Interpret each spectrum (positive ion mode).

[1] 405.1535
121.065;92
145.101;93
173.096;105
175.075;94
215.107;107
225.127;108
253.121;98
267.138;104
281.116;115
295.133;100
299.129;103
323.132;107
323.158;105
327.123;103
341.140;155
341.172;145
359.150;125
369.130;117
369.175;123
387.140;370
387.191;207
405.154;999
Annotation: Likely formula C21H24O8 ([M+H]+, ion C21H25O8+). This scan alone may not settle the call. (p = 0.78). Eluted at 274 s.
Fragment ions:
  405.154 = C21H25O8+ (precursor)
  359.150 = C20H23O6+ loss of CH2O2
  327.123 = C19H19O5+ loss of C2H6O3
  299.129 = C18H19O4+ loss of C3H6O4
  295.133 = C19H19O3+ loss of C2H6O5
  267.138 = C18H19O2+ loss of C3H6O6
  225.127 = C16H17O+ loss of C5H8O7
  215.107 = C14H15O2+ loss of C7H10O6
  175.075 = C11H11O2+
  173.096 = C12H13O+
  121.065 = C8H9O+

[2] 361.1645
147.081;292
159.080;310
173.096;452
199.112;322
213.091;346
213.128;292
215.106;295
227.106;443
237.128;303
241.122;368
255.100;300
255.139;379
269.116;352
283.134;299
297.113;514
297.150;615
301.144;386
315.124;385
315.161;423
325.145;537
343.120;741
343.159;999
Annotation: Precursor loses 2 H2O to 325.145, C2H6O to 315.124, C2H4O2 to 301.144, CH2O2 + H2O to 297.150. Low-mass fragments fit 173.096 C12H13O+. No formula scored well. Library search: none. Eluted at 249 s.

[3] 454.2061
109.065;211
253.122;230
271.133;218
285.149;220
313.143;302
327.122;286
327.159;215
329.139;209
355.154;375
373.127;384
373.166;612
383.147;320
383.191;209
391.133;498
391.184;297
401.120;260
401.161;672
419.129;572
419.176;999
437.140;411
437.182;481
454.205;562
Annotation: Low-mass fragments fit 109.065 C7H9O+. No formula scored well. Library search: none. Eluted at 279 s.

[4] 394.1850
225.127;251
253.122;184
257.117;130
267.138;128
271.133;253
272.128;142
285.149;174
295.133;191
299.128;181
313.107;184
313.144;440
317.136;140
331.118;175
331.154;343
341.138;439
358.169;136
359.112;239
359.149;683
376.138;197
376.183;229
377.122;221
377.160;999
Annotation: Precursor loses NH3 to 377.160, H2O + NH3 to 359.149. Candidate ion formulas, none certain: C20H28NO7+, score 0.88. Top candidate: [M+NH4]+ of C20H24O7. If C20H28NO7+: assigned ions: 377.160 C20H25O7+, 359.149 C20H23O6+, 341.138 C20H21O5+, 331.154 C19H23O5+, 331.118 C18H19O6+, 313.144 C19H21O4+, 313.107 C18H17O5+, 299.128 C18H19O4+, 295.133 C19H19O3+, 285.149 C18H21O3+, 272.128 C16H18NO3+, 271.133 C17H19O3+, 267.138 C18H19O2+, 257.117 C16H17O3+, 253.122 C17H17O2+, 225.127 C16H17O+. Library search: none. Eluted at 277 s.

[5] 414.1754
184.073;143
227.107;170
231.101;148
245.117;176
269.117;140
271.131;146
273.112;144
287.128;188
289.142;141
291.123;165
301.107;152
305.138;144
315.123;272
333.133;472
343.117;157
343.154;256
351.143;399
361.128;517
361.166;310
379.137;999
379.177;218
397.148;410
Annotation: Likely formula C19H24O9 ([M+NH4]+, ion C19H28NO9+). (p = 0.95). Eluted at 247 s.
Fragment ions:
  361.128 = C19H21O7+ loss of 2 H2O + NH3
  351.143 = C18H23O7+ loss of CH5NO2
  333.133 = C18H21O6+ loss of CH7NO3
  315.123 = C18H19O5+ loss of CH9NO4
  305.138 = C17H21O5+ loss of C2H7NO4
  301.107 = C17H17O5+ loss of C2H11NO4
  291.123 = C16H19O5+ loss of C3H9NO4
  287.128 = C17H19O4+ loss of C2H9NO5
  273.112 = C16H17O4+ loss of C3H11NO5
  269.117 = C17H17O3+ loss of C2H11NO6
  245.117 = C15H17O3+ loss of C4H11NO6
  227.107 = C15H15O2+ loss of C4H13NO7
  184.073 = C9H12O4+•

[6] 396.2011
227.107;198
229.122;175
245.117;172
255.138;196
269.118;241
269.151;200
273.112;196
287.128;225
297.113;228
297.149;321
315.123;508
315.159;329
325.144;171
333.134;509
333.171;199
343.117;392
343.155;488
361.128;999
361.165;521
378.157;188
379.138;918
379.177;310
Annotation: Likely formula C20H26O7 ([M+NH4]+, ion C20H30NO7+). (p = 0.96). Eluted at 263 s.
Fragment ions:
  361.165 = C20H25O6+ loss of H2O + NH3
  343.155 = C20H23O5+ loss of 2 H2O + NH3
  333.171 = C19H25O5+ loss of CH5NO2
  333.134 = C18H21O6+ loss of C2H9NO
  325.144 = C20H21O4+ loss of H9NO3
  315.159 = C19H23O4+ loss of CH7NO3
  315.123 = C18H19O5+ loss of C2H11NO2
  297.149 = C19H21O3+ loss of CH9NO4
  297.113 = C18H17O4+ loss of C2H13NO3
  287.128 = C17H19O4+ loss of C3H11NO3
  269.118 = C17H17O3+ loss of C3H13NO4
  255.138 = C17H19O2+ loss of C3H11NO5
  229.122 = C15H17O2+ loss of C5H13NO5

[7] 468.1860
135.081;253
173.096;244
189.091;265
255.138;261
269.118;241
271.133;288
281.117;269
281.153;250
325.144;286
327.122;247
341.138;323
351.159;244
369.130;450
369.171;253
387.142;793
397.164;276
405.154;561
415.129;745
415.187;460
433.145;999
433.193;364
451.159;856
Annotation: Likely formula C22H26O10 ([M+NH4]+, ion C22H30NO10+). Eluted at 258 s.

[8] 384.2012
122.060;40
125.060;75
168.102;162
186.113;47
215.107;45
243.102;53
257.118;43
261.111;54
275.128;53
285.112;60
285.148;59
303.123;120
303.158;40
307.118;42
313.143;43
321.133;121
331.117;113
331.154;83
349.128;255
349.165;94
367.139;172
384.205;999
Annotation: Precursor loses H2O + NH3 to 349.165. Low-mass fragments fit 125.060 C7H9O2+, 122.060 C7H8NO+. No formula scored well. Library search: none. Eluted at 247 s.

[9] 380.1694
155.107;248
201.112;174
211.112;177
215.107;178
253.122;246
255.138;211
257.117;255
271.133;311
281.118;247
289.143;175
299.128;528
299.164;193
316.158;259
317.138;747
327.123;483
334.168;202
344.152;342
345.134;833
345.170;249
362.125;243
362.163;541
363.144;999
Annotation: Precursor loses NH3 to 363.144, H2O + NH3 to 345.134. Low-mass fragments fit 155.107 C9H15O2+. No formula scored well. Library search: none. Eluted at 263 s.

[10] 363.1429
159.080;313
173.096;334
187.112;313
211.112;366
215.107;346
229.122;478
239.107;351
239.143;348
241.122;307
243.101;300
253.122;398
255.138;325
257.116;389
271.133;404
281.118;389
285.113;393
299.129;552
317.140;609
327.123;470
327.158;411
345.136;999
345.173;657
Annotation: Precursor loses 2 H2O to 327.123, CH2O2 + H2O to 299.129, C6H8O6 to 187.112. No formula scored well. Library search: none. Eluted at 251 s.

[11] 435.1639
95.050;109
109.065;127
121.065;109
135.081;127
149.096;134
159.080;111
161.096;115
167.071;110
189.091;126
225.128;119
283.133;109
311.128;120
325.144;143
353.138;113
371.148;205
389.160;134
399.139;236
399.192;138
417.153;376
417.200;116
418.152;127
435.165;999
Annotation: Likely formula C22H26O9 ([M+H]+, ion C22H27O9+). (p = 0.84). Eluted at 259 s.
Fragment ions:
  435.165 = C22H27O9+ (precursor)
  389.160 = C21H25O7+ loss of CH2O2
  353.138 = C21H21O5+ loss of CH6O4
  325.144 = C20H21O4+ loss of C2H6O5
  311.128 = C19H19O4+ loss of C3H8O5
  283.133 = C18H19O3+ loss of C4H8O6
  225.128 = C16H17O+
  189.091 = C12H13O2+
  167.071 = C9H11O3+
  161.096 = C11H13O+
  159.080 = C11H11O+
  149.096 = C10H13O+
  121.065 = C8H9O+
  109.065 = C7H9O+
  95.050 = C6H7O+

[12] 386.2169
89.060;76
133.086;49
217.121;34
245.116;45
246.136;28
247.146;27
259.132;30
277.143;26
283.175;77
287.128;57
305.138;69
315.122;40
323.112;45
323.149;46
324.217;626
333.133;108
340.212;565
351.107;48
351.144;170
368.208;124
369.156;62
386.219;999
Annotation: Tentative composition C19H32NO7+. This spectrum alone may not be enough to confirm it. (p = 0.78). Eluted at 242 s.
Fragment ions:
  386.219 = C19H32NO7+ (precursor)
  368.208 = C19H30NO6+ loss of H2O
  340.212 = C18H30NO5+ loss of CH2O2
  324.217 = C18H30NO4+ loss of CH2O3
  323.149 = C17H23O6+ loss of C2H9NO
  305.138 = C17H21O5+ loss of C2H11NO2
  287.128 = C17H19O4+ loss of C2H13NO3
  283.175 = C12H27O7+ loss of C7H5N
  277.143 = C16H21O4+ loss of C3H11NO3
  89.060 = C4H9O2+

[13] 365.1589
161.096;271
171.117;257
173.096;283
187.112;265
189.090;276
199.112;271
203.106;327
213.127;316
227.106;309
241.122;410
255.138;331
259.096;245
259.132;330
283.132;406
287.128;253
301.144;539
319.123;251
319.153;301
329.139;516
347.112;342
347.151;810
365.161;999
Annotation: Likely formula C19H24O7 ([M+H]+, ion C19H25O7+). (p = 0.88). Eluted at 244 s.
Fragment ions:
  365.161 = C19H25O7+ (precursor)
  329.139 = C19H21O5+ loss of 2 H2O
  301.144 = C18H21O4+ loss of CH2O2 + H2O
  287.128 = C17H19O4+ loss of C2H6O3
  283.132 = C18H19O3+ loss of CH6O4
  259.132 = C16H19O3+ loss of C3H6O4
  255.138 = C17H19O2+ loss of C2H6O5
  241.122 = C16H17O2+ loss of C3H8O5
  227.106 = C15H15O2+ loss of C4H10O5
  213.127 = C15H17O+ loss of C4H8O6
  203.106 = C13H15O2+ loss of C6H10O5
  199.112 = C14H15O+ loss of C5H10O6
  189.090 = C12H13O2+ loss of C7H12O5
  187.112 = C13H15O+ loss of C6H10O6
  173.096 = C12H13O+ loss of C7H12O6
  171.117 = C13H15+ loss of C6H10O7
  161.096 = C11H13O+

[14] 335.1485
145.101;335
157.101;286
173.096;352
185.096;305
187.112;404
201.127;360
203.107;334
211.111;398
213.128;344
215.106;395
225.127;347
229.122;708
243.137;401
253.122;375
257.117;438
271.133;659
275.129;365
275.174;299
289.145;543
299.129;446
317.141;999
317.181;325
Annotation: Precursor loses 2 H2O to 299.129, CH2O2 to 289.145, C2H4O2 to 275.129, CH2O2 + H2O to 271.133. Low-mass fragments fit 157.101 C12H13+. No formula scored well. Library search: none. Eluted at 255 s.

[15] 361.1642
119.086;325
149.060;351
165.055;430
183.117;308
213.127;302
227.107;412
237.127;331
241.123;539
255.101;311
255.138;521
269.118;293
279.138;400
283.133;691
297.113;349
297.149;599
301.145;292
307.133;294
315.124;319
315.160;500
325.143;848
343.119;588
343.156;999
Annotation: Precursor loses 2 H2O to 325.143, CH2O2 to 315.160, C2H6O to 315.124, CH2O2 + H2O to 297.149. Low-mass fragments fit 119.086 C9H11+. No formula scored well. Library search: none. Eluted at 272 s.

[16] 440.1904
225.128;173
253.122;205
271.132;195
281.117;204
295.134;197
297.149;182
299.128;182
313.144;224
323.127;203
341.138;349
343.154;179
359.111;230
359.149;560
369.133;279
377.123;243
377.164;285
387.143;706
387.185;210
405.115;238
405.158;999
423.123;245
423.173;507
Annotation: Likely formula C21H26O9 ([M+NH4]+, ion C21H30NO9+). Eluted at 245 s.

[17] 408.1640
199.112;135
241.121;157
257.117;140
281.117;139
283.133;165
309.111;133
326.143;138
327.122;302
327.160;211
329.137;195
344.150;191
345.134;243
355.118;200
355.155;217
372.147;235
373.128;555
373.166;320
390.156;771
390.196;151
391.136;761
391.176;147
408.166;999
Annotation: Tentative composition C20H26NO8+. (p = 0.77). Eluted at 256 s.
Fragment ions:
  408.166 = C20H26NO8+ (precursor)
  390.156 = C20H24NO7+ loss of H2O
  373.128 = C20H21O7+ loss of H2O + NH3
  355.118 = C20H19O6+ loss of 2 H2O + NH3
  345.134 = C19H21O6+ loss of CH5NO2
  344.150 = C19H22NO5+ loss of CH2O2 + H2O
  283.133 = C18H19O3+ loss of C2H7NO5
  281.117 = C18H17O3+ loss of C2H9NO5
  257.117 = C16H17O3+ loss of C4H9NO5
  199.112 = C14H15O+

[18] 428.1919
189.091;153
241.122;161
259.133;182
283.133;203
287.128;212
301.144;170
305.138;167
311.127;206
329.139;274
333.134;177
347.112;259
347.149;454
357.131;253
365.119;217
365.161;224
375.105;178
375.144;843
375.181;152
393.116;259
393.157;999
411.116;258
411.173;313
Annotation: Likely formula C20H26O9 ([M+NH4]+, ion C20H30NO9+). (p = 0.94). Eluted at 254 s.
Fragment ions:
  375.144 = C20H23O7+ loss of 2 H2O + NH3
  365.161 = C19H25O7+ loss of CH5NO2
  347.149 = C19H23O6+ loss of CH7NO3
  333.134 = C18H21O6+ loss of C2H9NO3
  329.139 = C19H21O5+ loss of CH9NO4
  311.127 = C19H19O4+ loss of CH11NO5
  305.138 = C17H21O5+ loss of C3H9NO4
  301.144 = C18H21O4+ loss of C2H9NO5
  287.128 = C17H19O4+ loss of C3H11NO5
  283.133 = C18H19O3+ loss of C2H11NO6
  259.133 = C16H19O3+ loss of C4H11NO6
  189.091 = C12H13O2+

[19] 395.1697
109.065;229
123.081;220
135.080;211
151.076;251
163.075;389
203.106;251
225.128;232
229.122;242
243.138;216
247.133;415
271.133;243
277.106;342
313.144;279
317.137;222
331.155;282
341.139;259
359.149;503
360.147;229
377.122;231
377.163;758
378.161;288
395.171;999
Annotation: Likely formula C20H26O8 ([M+H]+, ion C20H27O8+). (p = 0.92). Eluted at 246 s.
Fragment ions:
  395.171 = C20H27O8+ (precursor)
  359.149 = C20H23O6+ loss of 2 H2O
  341.139 = C20H21O5+ loss of 3 H2O
  331.155 = C19H23O5+ loss of CH2O2 + H2O
  313.144 = C19H21O4+ loss of CH6O4
  271.133 = C17H19O3+ loss of C3H8O5
  247.133 = C15H19O3+ loss of C5H8O5
  243.138 = C16H19O2+ loss of C4H8O6
  229.122 = C15H17O2+ loss of C5H10O6
  225.128 = C16H17O+ loss of C4H10O7
  203.106 = C13H15O2+ loss of C7H12O6
  163.075 = C10H11O2+
  151.076 = C9H11O2+
  123.081 = C8H11O+
  109.065 = C7H9O+

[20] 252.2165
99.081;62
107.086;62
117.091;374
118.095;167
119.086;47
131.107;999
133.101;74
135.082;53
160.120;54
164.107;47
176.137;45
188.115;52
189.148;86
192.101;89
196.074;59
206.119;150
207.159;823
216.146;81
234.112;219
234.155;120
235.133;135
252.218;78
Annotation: Likely formula C12H26O4 ([M+NH4]+, ion C12H30NO4+). (p = 0.90). Eluted at 273 s.
Fragment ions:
  252.218 = C12H30NO4+ (precursor)
  207.159 = C10H23O4+ loss of C2H7N
  189.148 = C10H21O3+ loss of C2H9NO
  131.107 = C7H15O2+ loss of C5H15NO2
  119.086 = C9H11+ loss of C3H19NO4
  117.091 = C6H13O2+ loss of C6H17NO2
  107.086 = C8H11+ loss of C4H19NO4
  99.081 = C6H11O+ loss of C6H19NO3

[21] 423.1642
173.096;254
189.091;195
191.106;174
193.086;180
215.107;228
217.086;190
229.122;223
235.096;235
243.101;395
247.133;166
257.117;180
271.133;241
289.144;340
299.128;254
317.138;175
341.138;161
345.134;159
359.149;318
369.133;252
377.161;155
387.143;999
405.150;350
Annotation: Likely formula C21H26O9 ([M+H]+, ion C21H27O9+). (p = 0.86). Eluted at 280 s.
Fragment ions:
  377.161 = C20H25O7+ loss of CH2O2
  369.133 = C21H21O6+ loss of 3 H2O
  359.149 = C20H23O6+ loss of CH2O2 + H2O
  345.134 = C19H21O6+ loss of C2H6O3
  341.138 = C20H21O5+ loss of CH6O4
  299.128 = C18H19O4+ loss of C3H8O5
  289.144 = C17H21O4+ loss of C4H6O5
  271.133 = C17H19O3+ loss of C4H8O6
  257.117 = C16H17O3+ loss of C5H10O6
  247.133 = C15H19O3+ loss of C6H8O6
  243.101 = C15H15O3+ loss of C6H12O6
  235.096 = C13H15O4+ loss of C8H12O5
  229.122 = C15H17O2+ loss of C6H10O7
  217.086 = C13H13O3+
  215.107 = C14H15O2+
  193.086 = C11H13O3+
  191.106 = C12H15O2+
  189.091 = C12H13O2+
  173.096 = C12H13O+

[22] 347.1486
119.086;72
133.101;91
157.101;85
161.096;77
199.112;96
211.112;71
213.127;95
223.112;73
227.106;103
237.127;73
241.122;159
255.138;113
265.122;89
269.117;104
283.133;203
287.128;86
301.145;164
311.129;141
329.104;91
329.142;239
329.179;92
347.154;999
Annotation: Precursor loses 2 H2O to 311.129, CH2O2 to 301.145, C2H4O2 to 287.128, CH2O2 + H2O to 283.133. Low-mass fragments fit 161.096 C11H13O+, 157.101 C12H13+, 119.086 C9H11+. No formula scored well. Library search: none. Eluted at 255 s.

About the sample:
Source given for the study: environmental samples
Mass spectrometer: Q Exactive
Preparation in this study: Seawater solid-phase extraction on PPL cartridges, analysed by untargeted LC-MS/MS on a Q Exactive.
Extract: PPL solid-phase extraction
Material: coastal sea water DOM
Title: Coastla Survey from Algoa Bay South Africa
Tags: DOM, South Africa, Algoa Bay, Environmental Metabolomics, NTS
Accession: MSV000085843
